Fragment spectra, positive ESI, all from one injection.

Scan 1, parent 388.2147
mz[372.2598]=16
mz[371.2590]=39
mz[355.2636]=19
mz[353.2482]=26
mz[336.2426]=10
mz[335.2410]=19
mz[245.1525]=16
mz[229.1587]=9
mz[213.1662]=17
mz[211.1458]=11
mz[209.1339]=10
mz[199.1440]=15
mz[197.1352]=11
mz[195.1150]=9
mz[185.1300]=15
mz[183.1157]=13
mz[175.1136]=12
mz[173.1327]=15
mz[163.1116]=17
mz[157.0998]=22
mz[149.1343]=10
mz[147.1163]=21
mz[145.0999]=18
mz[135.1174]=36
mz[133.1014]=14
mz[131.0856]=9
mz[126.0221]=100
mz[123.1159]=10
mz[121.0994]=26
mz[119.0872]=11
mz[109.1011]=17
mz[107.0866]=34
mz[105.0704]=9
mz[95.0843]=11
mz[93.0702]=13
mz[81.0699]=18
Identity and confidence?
Low-mass fragments fit 173.1327 C13H17+, 163.1116 C11H15O+, 133.1014 C10H13+, 131.0856 C10H11+, 109.1011 C8H13+, 105.0704 C8H9+, 93.0702 C7H9+, 81.0699 C6H9+. No formula scored well. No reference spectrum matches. Retention 4.7 min.

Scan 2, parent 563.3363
mz[563.3365]=100
mz[440.3343]=3
mz[439.3241]=20
mz[438.3212]=69 <C25H44NO5+ (loss of C2H7NO3S)>
mz[437.3395]=12
mz[402.2292]=6
mz[384.2185]=9
mz[379.2474]=6 <C22H35O5+ (loss of C5H16N2O3S)>
mz[361.2357]=8
mz[278.2236]=4
mz[277.2168]=21 <C18H29O2+>
mz[259.2063]=6 <C18H27O+>
mz[165.1263]=3
mz[144.1009]=10 <C7H14NO2+>
mz[135.1159]=3 <C10H15+>
mz[126.0222]=23 <C2H8NO3S+>
mz[121.1015]=8 <C9H13+>
mz[85.0289]=11 <C4H5O2+>
Best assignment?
Best ion formula, uncertain: C27H51N2O8S+. Retention 5.0 min.
Chance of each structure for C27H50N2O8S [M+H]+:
- C[N+](C)(C)CC(CC(=O)[O-])OC(=O)CCCCCCCC=CCCCCCCCC(=O)NCCS(=O)(=O)O (in silico): 18%
- something else: 82%

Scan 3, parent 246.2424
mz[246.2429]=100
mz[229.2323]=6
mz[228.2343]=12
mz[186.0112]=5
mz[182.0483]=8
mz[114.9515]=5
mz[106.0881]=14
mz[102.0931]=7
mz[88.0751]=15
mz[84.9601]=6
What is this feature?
The ion is C14H32NO2+. A better scan would help confirm this. Retention 4.6 min.

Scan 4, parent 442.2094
mz[442.2113]=100 <precursor>
mz[326.1590]=4
mz[325.1509]=27
mz[319.1386]=8
mz[318.1318]=16
mz[317.1262]=83 <C18H18N2NaO2+ (loss of C7H11NO)>
mz[314.1523]=7 <C20H21NNaO+ (loss of C5H8N2O2)>
mz[313.1534]=36
mz[221.0682]=4 <C12H10N2NaO+>
mz[203.0932]=6
mz[202.0827]=25
mz[190.0860]=9 <C11H12NO2+>
mz[189.0726]=13
mz[188.0685]=23 <C9H11NNaO2+>
mz[147.0658]=9
mz[146.0569]=7
mz[130.0629]=10 <C7H9NNa+>
mz[123.1155]=4
mz[109.1017]=4 <C8H13+>
Identity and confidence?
Likely formula C25H29N3O3 ([M+Na]+, ion C25H29N3NaO3+). Retention 5.2 min.

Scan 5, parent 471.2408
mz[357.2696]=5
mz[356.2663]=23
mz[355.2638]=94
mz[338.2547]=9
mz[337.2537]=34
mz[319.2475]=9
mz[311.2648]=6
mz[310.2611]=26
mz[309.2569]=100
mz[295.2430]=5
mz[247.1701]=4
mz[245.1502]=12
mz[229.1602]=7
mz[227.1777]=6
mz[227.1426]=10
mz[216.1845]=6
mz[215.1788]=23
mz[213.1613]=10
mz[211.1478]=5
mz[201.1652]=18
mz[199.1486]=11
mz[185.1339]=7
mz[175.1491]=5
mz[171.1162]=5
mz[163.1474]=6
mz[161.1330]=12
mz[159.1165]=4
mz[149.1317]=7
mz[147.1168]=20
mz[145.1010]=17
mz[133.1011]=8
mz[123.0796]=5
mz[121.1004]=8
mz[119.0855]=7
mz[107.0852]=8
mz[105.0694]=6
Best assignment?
Likely formula C24H38O7S ([M+H]+, ion C24H39O7S+). Retention 5.1 min.

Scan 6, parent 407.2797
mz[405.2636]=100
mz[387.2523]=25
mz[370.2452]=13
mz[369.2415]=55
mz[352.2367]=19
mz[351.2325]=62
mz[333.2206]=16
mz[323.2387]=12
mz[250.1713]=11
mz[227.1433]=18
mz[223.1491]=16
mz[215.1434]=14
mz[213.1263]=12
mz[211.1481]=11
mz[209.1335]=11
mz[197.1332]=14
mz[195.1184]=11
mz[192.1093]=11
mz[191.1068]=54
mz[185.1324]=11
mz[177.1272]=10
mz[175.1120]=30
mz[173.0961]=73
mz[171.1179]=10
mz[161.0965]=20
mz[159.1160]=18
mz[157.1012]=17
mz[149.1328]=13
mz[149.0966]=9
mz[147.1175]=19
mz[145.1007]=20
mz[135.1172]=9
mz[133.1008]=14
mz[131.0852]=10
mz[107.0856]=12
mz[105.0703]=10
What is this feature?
Likely formula C24H38O5 ([M+H]+, ion C24H39O5+). Retention 4.7 min.

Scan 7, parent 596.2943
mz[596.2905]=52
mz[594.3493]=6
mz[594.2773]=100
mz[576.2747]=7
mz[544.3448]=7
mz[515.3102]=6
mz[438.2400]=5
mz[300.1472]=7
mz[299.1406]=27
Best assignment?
Candidate ion formulas, none certain: C30H43N3NaO8+ (74% of fragment height). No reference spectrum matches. Retention 5.2 min.

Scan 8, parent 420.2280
mz[296.1475]=20
mz[295.1444]=100 <C18H19N2O2+ (loss of C7H11NO)>
mz[180.1019]=7 <C10H14NO2+>
mz[166.0864]=32 <C9H12NO2+>
mz[130.0648]=14 <C9H8N+>
Annotation?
Best ion formula, uncertain: C25H30N3O3+. Retention 5.2 min.

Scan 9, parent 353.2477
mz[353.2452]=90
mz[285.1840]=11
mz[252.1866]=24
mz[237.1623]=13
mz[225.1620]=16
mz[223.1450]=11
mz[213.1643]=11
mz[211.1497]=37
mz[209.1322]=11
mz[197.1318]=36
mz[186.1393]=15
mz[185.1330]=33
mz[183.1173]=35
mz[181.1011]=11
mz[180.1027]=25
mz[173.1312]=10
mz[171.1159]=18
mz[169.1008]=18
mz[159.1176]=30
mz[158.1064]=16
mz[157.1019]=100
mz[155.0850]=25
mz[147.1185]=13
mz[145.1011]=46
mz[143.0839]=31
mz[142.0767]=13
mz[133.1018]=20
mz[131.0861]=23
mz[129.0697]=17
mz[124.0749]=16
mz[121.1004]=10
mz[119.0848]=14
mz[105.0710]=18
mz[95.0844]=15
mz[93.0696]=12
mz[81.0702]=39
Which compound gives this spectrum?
Losses from the precursor: C5H8 to 285.1840. Low-mass fragments fit 169.1008 C13H13+, 145.1011 C11H13+, 129.0697 C10H9+, 93.0696 C7H9+, 81.0702 C6H9+. No formula scored well. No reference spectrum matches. Retention 4.6 min.

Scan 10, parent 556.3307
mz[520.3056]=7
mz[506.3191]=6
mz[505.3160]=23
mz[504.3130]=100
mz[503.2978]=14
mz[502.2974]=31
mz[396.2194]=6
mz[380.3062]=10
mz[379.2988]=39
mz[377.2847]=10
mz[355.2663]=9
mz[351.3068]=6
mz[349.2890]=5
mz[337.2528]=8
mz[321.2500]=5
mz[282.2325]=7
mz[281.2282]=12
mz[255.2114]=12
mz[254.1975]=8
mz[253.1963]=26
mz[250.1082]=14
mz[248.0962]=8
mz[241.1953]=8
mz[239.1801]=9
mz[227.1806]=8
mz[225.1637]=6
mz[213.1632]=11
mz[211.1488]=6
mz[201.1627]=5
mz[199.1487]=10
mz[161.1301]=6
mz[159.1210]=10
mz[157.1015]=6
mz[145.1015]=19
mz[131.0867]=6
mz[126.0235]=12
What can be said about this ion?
The ion is C29H50NO7S+. Retention 5.3 min.

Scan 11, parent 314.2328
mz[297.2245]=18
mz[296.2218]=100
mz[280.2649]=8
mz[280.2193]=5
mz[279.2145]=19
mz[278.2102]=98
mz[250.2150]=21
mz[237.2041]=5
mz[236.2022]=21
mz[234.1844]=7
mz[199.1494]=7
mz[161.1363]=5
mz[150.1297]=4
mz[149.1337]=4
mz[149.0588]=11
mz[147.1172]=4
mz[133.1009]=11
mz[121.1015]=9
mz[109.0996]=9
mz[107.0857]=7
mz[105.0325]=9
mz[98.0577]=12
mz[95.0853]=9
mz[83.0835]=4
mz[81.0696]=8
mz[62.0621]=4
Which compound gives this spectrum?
The ion is C17H32NO4+. Retention 5.0 min.

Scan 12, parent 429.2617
mz[429.2598]=98 <precursor>
mz[427.2432]=46
mz[412.2253]=31
mz[411.2227]=74
mz[394.2156]=15
mz[393.2165]=19
mz[374.2810]=24
mz[373.2740]=100
mz[356.2698]=34
mz[355.2621]=81 <C24H35O2+ (loss of H3NaO3)>
mz[261.1845]=35 <C17H25O2+ (loss of C7H13NaO3)>
mz[247.1679]=47
mz[227.1698]=13
mz[225.1665]=23
mz[219.1699]=13
mz[213.1641]=21 <C16H21+>
mz[213.1276]=19 <C15H17O+>
mz[211.1465]=16
mz[207.1387]=18 <C13H19O2+>
mz[199.1487]=16 <C15H19+>
mz[185.1277]=14
mz[180.1046]=16
mz[171.1134]=19
mz[162.1334]=13
mz[161.1360]=18
mz[153.0905]=15 <C9H13O2+>
mz[148.1190]=17
mz[147.1170]=39 <C11H15+>
mz[146.0287]=26
mz[145.1019]=24 <C11H13+>
mz[133.1012]=23 <C10H13+>
mz[119.0862]=13 <C9H11+>
mz[107.0842]=21
mz[105.0731]=19
mz[85.0278]=19 <C4H5O2+>
mz[81.0701]=12 <C6H9+>
What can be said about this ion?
Best ion formula, uncertain: C24H38NaO5+. Retention 4.8 min.

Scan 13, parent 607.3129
mz[482.2302]=5
mz[357.1448]=6 <C19H21N2O5+>
mz[303.1710]=5 <C17H23N2O3+>
mz[292.1739]=6
mz[291.1705]=24 <C16H23N2O3+>
mz[273.1603]=16 <C16H21N2O2+>
mz[180.1017]=12 <C10H14NO2+>
mz[167.0897]=10
mz[166.0865]=100 <C9H12NO2+>
mz[148.0758]=32 <C9H10NO+>
Which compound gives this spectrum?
Likely formula C33H42N4O7 ([M+H]+, ion C33H43N4O7+). Class: Tetrapyrroles and derivatives. Retention 4.9 min.

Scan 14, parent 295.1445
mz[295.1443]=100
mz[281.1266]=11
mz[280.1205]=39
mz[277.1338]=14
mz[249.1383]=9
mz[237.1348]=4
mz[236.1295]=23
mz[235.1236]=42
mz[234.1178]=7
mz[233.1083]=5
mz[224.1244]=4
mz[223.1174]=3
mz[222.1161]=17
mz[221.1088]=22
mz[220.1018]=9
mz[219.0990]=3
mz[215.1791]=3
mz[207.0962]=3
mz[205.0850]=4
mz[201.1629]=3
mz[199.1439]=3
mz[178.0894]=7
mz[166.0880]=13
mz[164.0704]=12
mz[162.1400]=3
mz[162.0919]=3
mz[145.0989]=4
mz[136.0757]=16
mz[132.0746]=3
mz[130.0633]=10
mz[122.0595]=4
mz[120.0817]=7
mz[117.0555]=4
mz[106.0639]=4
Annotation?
Losses from the precursor: H2O to 277.1338, CH2O2 to 249.1383, C2H4O2 to 235.1236. Low-mass fragments fit 136.0757 C8H10NO+. Commonly read as 136.0757 (tyrosine immonium), though other structures fit. No formula scored well. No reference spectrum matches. Retention 5.2 min.

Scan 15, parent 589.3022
mz[589.3008]=29 <precursor>
mz[467.2344]=7
mz[466.2308]=28
mz[465.2248]=72 <C26H31N3O5+•>
mz[464.2182]=100 <C26H30N3O5+ (loss of C7H11NO)>
mz[463.2098]=8
mz[462.2028]=5 <C26H28N3O5+ (loss of C7H13NO)>
mz[447.2184]=6
mz[422.2404]=5
mz[421.2358]=18 <C25H31N3O3+•>
mz[407.2178]=5
mz[406.2126]=14 <C24H28N3O3+ (loss of C9H13NO3)>
mz[405.2066]=7 <C26H29O4+ (loss of C7H12N4O2)>
mz[392.1977]=13 <C23H26N3O3+ (loss of C10H15NO3)>
mz[349.2104]=4
mz[348.2073]=18 <C22H26N3O+>
mz[346.1914]=11 <C22H24N3O+>
mz[343.1658]=10 <C19H23N2O4+>
mz[333.1844]=6 <C23H25O2+>
mz[299.1401]=4
Best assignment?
Likely formula C33H40N4O6 ([M+H]+, ion C33H41N4O6+). Class: Tetrapyrroles and derivatives. Retention 4.7 min.
Chance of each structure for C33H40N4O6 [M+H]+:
- CC=C1C(=CC2=NC(=Cc3[nH]c(CC4NC(=O)C(CC)=C4C)c(C)c3CCC(=O)O)C(CCC(=O)O)=C2C)NC(=O)C1C (in silico): 13%
- something else: 87%

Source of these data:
Sample origin: Acinonyx jubatus
Mass spectrometer: maXis
Preparation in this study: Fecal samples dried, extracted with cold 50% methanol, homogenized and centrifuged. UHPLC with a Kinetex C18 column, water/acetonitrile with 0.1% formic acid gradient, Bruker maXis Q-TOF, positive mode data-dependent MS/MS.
Material: feces
Method: C18 UHPLC, maXis Q-TOF, positive mode
Extract: 50% methanol
Treatment: diet transition phase 2
Data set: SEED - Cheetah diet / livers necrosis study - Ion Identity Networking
